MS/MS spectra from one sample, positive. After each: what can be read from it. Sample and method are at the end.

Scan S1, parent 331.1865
84.0814 449 C5H10N+
86.0971 298 C5H12N+
89.0426 166
114.0664 219
116.0709 229 C5H10NO2+
128.0709 136 C6H10NO2+
129.1025 270 C6H13N2O+
130.0864 146 C6H12NO2+
147.1127 102 C6H15N2O2+
174.0388 288
235.1441 283 C13H19N2O2+
237.1594 95 C13H21N2O2+
249.1598 91 C14H21N2O2+
253.1546 560 C13H21N2O3+
259.1441 269 C15H19N2O2+
265.1553 114 C14H21N2O3+
267.1821 120
277.1549 763 C15H21N2O3+
283.1650 317 C14H23N2O4+
295.1654 392 C15H23N2O4+
313.1758 999 C15H25N2O5+
331.1860 622 C15H27N2O6+ precursor
Call: Ion C15H27N2O6+, likely [M+H]+ of C15H26N2O6; structure open. Estimated probability 0.73. RT 0.3 min.

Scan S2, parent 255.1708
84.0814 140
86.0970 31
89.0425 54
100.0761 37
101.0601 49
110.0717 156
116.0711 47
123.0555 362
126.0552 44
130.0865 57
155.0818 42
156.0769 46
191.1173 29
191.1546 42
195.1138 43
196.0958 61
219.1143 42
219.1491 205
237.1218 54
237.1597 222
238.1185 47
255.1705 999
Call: Formula candidates: C13H23N2O3+ (score 0.65, explains 65%). If right, neutral C13H22N2O3, [M+H]+. Under C13H23N2O3+: assigned ions: 237.1597 C13H21N2O2+, 219.1491 C13H19N2O+, 195.1138 C10H15N2O2+, 191.1546 C12H19N2+, 191.1173 C11H15N2O+, 155.0818 C7H11N2O2+, 130.0865 C6H12NO2+, 126.0552 C6H8NO2+, 123.0555 C6H7N2O+, 116.0711 C5H10NO2+, 101.0601 C5H9O2+, 100.0761 C5H10NO+, 86.0970 C5H12N+, 84.0814 C5H10N+. Losses from the precursor: H2O to 237.1597, 2 H2O to 219.1491, CH2O2 + H2O to 191.1546. RT 0.3 min.

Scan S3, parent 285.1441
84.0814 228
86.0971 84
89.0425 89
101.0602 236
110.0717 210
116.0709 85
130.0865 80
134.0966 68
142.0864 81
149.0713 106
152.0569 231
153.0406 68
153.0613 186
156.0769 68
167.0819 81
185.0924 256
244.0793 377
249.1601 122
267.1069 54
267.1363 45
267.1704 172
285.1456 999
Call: Fragments with one fitting formula: 167.0819 C8H11N2O2+, 142.0864 C7H12NO2+, 134.0966 C9H12N+, 130.0865 C6H12NO2+, 116.0709 C5H10NO2+, 110.0717 C5H8N3+, 101.0602 C5H9O2+, 86.0971 C5H12N+, 84.0814 C5H10N+. Commonly read as 110.0717 (histidine immonium), 86.0971 (leucine or isoleucine immonium), 84.0814 (lysine or pipecolate immonium), though other structures fit. RT 0.3 min.

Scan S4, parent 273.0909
84.0814 51 C5H10N+
86.0969 34 C5H12N+
89.0425 32 C4H9S+
106.0655 66 C7H8N+
116.0709 49 C5H10NO2+
130.0865 41 C6H12NO2+
133.0319 145 C5H9O2S+
141.0658 57 C6H9N2O2+
160.1083 34
161.0710 667 C9H9N2O+
163.0866 27 C9H11N2O+
179.0816 78 C9H11N2O2+
195.0770 23
209.0745 135 C10H13N2OS+
214.1439 27
255.0763 45
255.1322 22
256.1348 22
273.0901 999 C11H17N2O4S+ precursor
Call: Ion C11H17N2O4S+, likely [M+H]+ of C11H16N2O4S; structure open. Likely class: Carboxylic acids and derivatives. This scan alone may not settle the call. Estimated probability 0.73. RT 0.4 min.

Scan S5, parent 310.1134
84.0451 177 C4H6NO+
84.0813 394 C5H10N+
86.0971 207 C5H12N+
88.0399 201 C3H6NO2+
112.0396 191 C5H6NO2+
114.0554 208 C5H8NO2+
116.0709 369 C5H10NO2+
118.0501 230 C4H8NO3+
121.0287 674 C7H5O2+
130.0500 256 C5H8NO3+
133.0319 999
150.0558 211 C8H8NO2+
154.0499 185 C7H8NO3+
160.0604 252 C6H10NO4+
162.0576 194
167.0342 530 C8H7O4+
167.0818 320
179.0340 215 C9H7O4+
197.0446 390 C9H9O5+
264.0896 427
274.0929 834 C11H16NO7+
292.1067 231
Call: Ion formula C11H20NO9+; adduct and structure open. Likely class: Organooxygen compounds. Estimated probability 1.00. RT 0.4 min.

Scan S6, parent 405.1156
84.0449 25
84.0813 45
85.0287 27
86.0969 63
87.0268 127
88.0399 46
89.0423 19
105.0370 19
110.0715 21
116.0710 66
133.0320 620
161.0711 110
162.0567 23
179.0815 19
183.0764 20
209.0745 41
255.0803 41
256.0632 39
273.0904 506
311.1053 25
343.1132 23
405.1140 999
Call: Fragments with one fitting formula: 116.0710 C5H10NO2+, 88.0399 C3H6NO2+, 86.0969 C5H12N+, 84.0813 C5H10N+. RT 0.4 min.

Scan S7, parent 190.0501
130.0500 67
144.1022 110
162.0550 999 C9H8NO2+
190.0499 894 C10H8NO3+ precursor
Call: Ion C10H8NO3+, likely [M+H]+ of C10H7NO3; structure open. Estimated probability 0.84. RT 0.4 min.
Chance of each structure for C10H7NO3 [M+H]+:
- Kynurenic acid, O=C(O)c1cc(=O)c2ccccc2[nH]1 0.35
- 8-hydroxy-2-quinolinecarboxylic acid, O=C(O)c1ccc2cccc(O)c2n1 0.04
- none of these 0.61

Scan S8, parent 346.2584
86.0969 33 C5H12N+
93.0702 25 C7H9+
97.1015 28 C7H13+
99.0809 54 C6H11O+
109.1015 74 C8H13+
119.0854 27 C9H11+
125.0966 26 C8H13O+
139.1117 167 C9H15O+
142.1230 166 C8H16NO+
155.1068 325 C9H15O2+
160.1333 323 C8H18NO2+
173.1172 388 C9H17O3+
189.1133 24 C9H17O4+
193.1225 25
196.1327 116
211.1330 189
214.1440 78 C11H20NO3+
223.1088 32
232.1545 288 C11H22NO4+
293.2124 153 C18H29O3+
311.2191 80
346.2589 999 C18H36NO5+ precursor
Call: Ion C18H36NO5+, likely [M+H]+ of C18H35NO5; structure open. Estimated probability 0.88. RT 4.0 min.

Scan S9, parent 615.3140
88.0815 41
95.9215 38
146.0581 49 C7H9NNaO+
148.0734 95 C7H11NNaO+
180.1017 87 C10H14NO2+
190.0843 90 C9H13NNaO2+
202.0840 342 C10H13NNaO2+
227.1553 51 C15H19N2+
298.8177 43
313.1525 168 C16H22N2NaO3+
315.1679 66 C16H24N2NaO3+
325.1539 141 C19H21N2O3+
350.2767 42
365.1475 79 C19H22N2NaO4+
366.1562 148 C19H23N2NaO4+•
446.2433 51
461.4720 50
490.2329 157
491.2412 97 C28H36NaO6+
615.3143 999 C33H44N4NaO6+ precursor
Call: [M+Na]+ of C33H44N4O6; best candidate, uncertain: Urobilinogen, CCC1=C(C)C(Cc2[nH]c(Cc3[nH]c(CC4NC(=O)C(C)=C4CC)c(C)c3CCC(=O)O)c(CCC(=O)O)c2C)NC1=O. Likely class: Tetrapyrroles and derivatives. Estimated probability 0.59. RT 4.1 min.
Chance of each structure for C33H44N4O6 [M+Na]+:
- Urobilinogen, CCC1=C(C)C(Cc2[nH]c(Cc3[nH]c(CC4NC(=O)C(C)=C4CC)c(C)c3CCC(=O)O)c(CCC(=O)O)c2C)NC1=O 0.59
- CCC1=C(C)C(Cc2[nH]c(Cc3[nH]c(CC4NC(=O)C(CC)=C4C)c(C)c3CCC(=O)O)c(CCC(=O)O)c2C)NC1=O 0.04
- none of these 0.37

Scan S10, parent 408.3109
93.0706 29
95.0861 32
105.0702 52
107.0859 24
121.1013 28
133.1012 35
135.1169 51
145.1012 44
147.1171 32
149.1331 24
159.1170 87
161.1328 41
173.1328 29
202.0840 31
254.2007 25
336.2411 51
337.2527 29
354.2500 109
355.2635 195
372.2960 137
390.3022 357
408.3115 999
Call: Ion formula C24H42NO4+; adduct and structure open. RT 4.2 min.

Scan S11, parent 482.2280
109.1019 37
133.0320 43
135.0685 48
152.0708 46 C8H10NO2+
154.1229 105 C9H16NO+
172.1333 95 C9H18NO2+
180.1028 41 C10H14NO2+
269.1288 31
271.1434 122 C16H19N2O2+
285.1247 38
299.1395 174 C17H19N2O3+
329.1522 55
330.1575 216 C18H22N2O4+•
331.1654 198 C18H23N2O4+
341.1494 32
350.2333 37
357.1458 35
358.1522 651 C19H22N2O5+•
359.1600 999 C19H23N2O5+
454.2338 64 C25H32N3O5+
482.2253 293 C26H32N3O6+ precursor
Call: Ion C26H32N3O6+, likely [M+H]+ of C26H31N3O6; structure open. Likely class: Tetrapyrroles and derivatives. Estimated probability 0.77. RT 4.5 min.

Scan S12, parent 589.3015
297.1234 71 C17H17N2O3+
299.1386 101 C17H19N2O3+
301.1540 54 C17H21N2O3+
333.1827 123 C21H23N3O+•
346.1912 353 C22H24N3O+
348.2072 295 C22H26N3O+
392.1969 128 C23H26N3O3+
405.2047 94
406.2125 214 C24H28N3O3+
421.2362 154 C25H31N3O3+•
447.2146 51
464.2179 999 C26H30N3O5+
465.2254 401 C26H31N3O5+•
466.2350 70 C26H32N3O5+
589.3018 508 C33H41N4O6+ precursor
Call: Ion C33H41N4O6+, likely [M+H]+ of C33H40N4O6; structure open. Likely class: Tetrapyrroles and derivatives. Estimated probability 0.84. RT 4.5 min.
Chance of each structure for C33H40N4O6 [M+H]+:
- CC=C1C(=CC2=NC(=Cc3[nH]c(CC4NC(=O)C(CC)=C4C)c(C)c3CCC(=O)O)C(CCC(=O)O)=C2C)NC(=O)C1C (in silico) 0.10
- none of these 0.90

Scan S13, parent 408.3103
81.0704 167 C6H9+
95.0858 219 C7H11+
100.0761 302 C5H10NO+
109.1016 161 C8H13+
119.0857 188 C9H11+
121.1013 163
133.1013 183 C10H13+
145.1012 253 C11H13+
147.1170 336 C11H15+
159.1171 509 C12H15+
161.1324 466 C12H17+
173.1324 299 C13H17+
185.1333 173 C14H17+
199.1485 216 C15H19+
213.1634 208 C16H21+
319.2415 500 C24H31+
337.2528 999 C24H33O+
354.2485 320
354.2870 463
355.2626 386 C24H35O2+
372.2560 175
372.2902 398 C24H38NO2+
Call: Ion C24H42NO4+, likely [M+H]+ of C24H41NO4; structure open. Estimated probability 0.81. RT 4.5 min.
Chance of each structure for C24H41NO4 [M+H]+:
- CC(CCC(N)=O)C1CCC2C3C(O)C(O)C4CC(O)CCC4(C)C3CCC12C (in silico) 0.13
- CC(CCC(N)=O)C1CCC2C3C(O)CC4CC(O)CCC4(C)C3CC(O)C12C 0.04
- none of these 0.83

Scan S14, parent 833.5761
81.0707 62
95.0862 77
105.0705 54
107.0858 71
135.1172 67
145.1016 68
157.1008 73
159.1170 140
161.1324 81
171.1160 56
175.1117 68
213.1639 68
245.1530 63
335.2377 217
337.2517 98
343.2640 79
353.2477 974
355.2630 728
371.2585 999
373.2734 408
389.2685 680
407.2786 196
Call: Fragments with one fitting formula: 161.1324 C12H17+, 159.1170 C12H15+, 157.1008 C12H13+, 145.1016 C11H13+, 135.1172 C10H15+, 107.0858 C8H11+, 105.0705 C8H9+, 95.0862 C7H11+. RT 4.7 min.

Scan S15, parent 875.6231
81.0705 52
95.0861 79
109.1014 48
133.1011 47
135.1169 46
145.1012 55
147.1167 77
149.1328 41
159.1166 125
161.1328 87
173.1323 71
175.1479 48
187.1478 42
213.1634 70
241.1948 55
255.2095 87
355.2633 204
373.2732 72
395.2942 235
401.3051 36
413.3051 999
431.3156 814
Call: Fragments with one fitting formula: 173.1323 C13H17+, 161.1328 C12H17+, 159.1166 C12H15+, 147.1167 C11H15+, 145.1012 C11H13+, 95.0861 C7H11+, 81.0705 C6H9+. RT 4.9 min.

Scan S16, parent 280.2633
79.0547 40 C6H7+
81.0705 55 C6H9+
82.0658 34 C5H8N+
83.0860 30 C6H11+
86.0607 19 C4H8NO+
91.0548 15 C7H7+
93.0704 36 C7H9+
95.0860 60 C7H11+
97.1019 16 C7H13+
105.0701 20 C8H9+
107.0858 26 C8H11+
109.1012 22 C8H13+
121.1016 31
123.1175 16 C9H15+
135.1166 24 C10H15+
192.9114 19
208.1086 14
215.9210 37
238.9369 15
250.2525 114 C17H32N+
262.2531 75 C18H32N+
280.2634 999 C18H34NO+ precursor
Call: A weak lead: SPB 18:2;O2, C18H35NO2, [M+H-H2O]+. Estimated probability 0.59. RT 5.1 min.

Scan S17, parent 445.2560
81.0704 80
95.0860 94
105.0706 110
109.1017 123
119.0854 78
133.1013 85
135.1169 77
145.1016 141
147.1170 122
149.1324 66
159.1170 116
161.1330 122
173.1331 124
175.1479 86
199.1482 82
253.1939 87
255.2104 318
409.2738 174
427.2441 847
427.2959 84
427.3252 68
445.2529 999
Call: Fragments with one fitting formula: 173.1331 C13H17+, 161.1330 C12H17+, 159.1170 C12H15+, 149.1324 C11H17+, 147.1170 C11H15+, 145.1016 C11H13+, 135.1169 C10H15+, 133.1013 C10H13+, 119.0854 C9H11+, 109.1017 C8H13+, 95.0860 C7H11+, 81.0704 C6H9+. RT 5.1 min.

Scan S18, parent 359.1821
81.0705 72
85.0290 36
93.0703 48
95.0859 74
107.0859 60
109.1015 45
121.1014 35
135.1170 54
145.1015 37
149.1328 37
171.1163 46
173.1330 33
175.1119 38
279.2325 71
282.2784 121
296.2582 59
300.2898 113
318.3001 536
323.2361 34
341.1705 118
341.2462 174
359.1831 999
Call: Ion formula probably C19H28NaO5+. This ion alone may not settle the call. RT 5.1 min.

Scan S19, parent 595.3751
146.0598 68 C9H8NO+
159.0917 127 C10H11N2+
180.1020 999 C10H14NO2+
188.0706 621 C11H10NO2+
205.0971 263 C11H13N2O2+
303.1702 178 C17H23N2O3+
305.1843 37
337.2534 33
559.3527 91 C35H47N2O4+
Call: [M+H]+ of C35H50N2O6; probably Trp-CA, CC(CCC(=O)NC(Cc1c[nH]c2ccccc12)C(=O)O)C1CCC2C3C(O)CC4CC(O)CCC4(C)C3CC(O)C12C or a near isomer. Likely class: Steroids and steroid derivatives. Estimated probability 0.73. RT 5.2 min.
Chance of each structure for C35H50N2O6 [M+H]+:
- Trp-CA, CC(CCC(=O)NC(Cc1c[nH]c2ccccc12)C(=O)O)C1CCC2C3C(O)CC4CC(O)CCC4(C)C3CC(O)C12C 0.21
- none of these 0.79

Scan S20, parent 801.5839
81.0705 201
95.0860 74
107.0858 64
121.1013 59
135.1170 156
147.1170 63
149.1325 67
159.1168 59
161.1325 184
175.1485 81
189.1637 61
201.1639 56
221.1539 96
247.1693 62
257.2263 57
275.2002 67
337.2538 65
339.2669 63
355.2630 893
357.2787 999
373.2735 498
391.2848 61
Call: Fragments with one fitting formula: 161.1325 C12H17+, 159.1168 C12H15+, 149.1325 C11H17+, 147.1170 C11H15+, 135.1170 C10H15+, 107.0858 C8H11+, 95.0860 C7H11+, 81.0705 C6H9+. RT 5.3 min.

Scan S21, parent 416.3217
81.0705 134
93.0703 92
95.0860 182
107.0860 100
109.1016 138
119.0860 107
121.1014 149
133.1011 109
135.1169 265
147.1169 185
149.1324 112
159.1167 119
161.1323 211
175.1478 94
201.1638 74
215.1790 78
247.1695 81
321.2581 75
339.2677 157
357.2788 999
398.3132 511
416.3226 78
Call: Fragments with one fitting formula: 161.1323 C12H17+, 159.1167 C12H15+, 149.1324 C11H17+, 147.1169 C11H15+, 135.1169 C10H15+, 133.1011 C10H13+, 119.0860 C9H11+, 109.1016 C8H13+, 107.0860 C8H11+, 95.0860 C7H11+, 93.0703 C7H9+, 81.0705 C6H9+. RT 5.5 min.

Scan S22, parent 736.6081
101.0439 56
282.0121 50
310.3109 156 C20H40NO+
328.3213 180 C20H42NO2+
346.3316 999 C20H44NO3+
607.6769 64
Call: Likely the lipid HexCer 38:2;O2 (C44H83NO8, [M+H-H2O]+). Estimated probability 0.72. RT 5.5 min.

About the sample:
Species: Mus musculus
Mass spectrometer: Q Exactive
Sample metadata: method: C18 reverse phase, ESI positive, Q Exactive, microflow; material: feces; health: healthy; extract: methanol-water (4:1); treatment: normal diet (control); time: day 61
Title: 09182020 Mouse diet study microflow
Keywords: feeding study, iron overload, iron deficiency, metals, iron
